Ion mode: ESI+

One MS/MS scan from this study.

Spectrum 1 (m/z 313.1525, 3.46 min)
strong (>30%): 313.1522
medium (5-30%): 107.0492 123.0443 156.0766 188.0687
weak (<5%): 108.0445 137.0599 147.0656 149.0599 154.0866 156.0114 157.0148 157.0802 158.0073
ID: Likely formula C16H22N2O3 ([M+Na]+, ion C16H22N2NaO3+). Estimated probability 0.74.
Fragment ions: m/z 107.0492 C7H7O+; m/z 108.0445 C6H6NO+; m/z 123.0443 C7H7O2+; m/z 137.0599 C8H9O2+; m/z 149.0599 C9H9O2+; m/z 154.0866 C8H12NO2+; m/z 188.0687 C9H11NNaO2+; m/z 313.1522 C16H22N2NaO3+ (precursor)
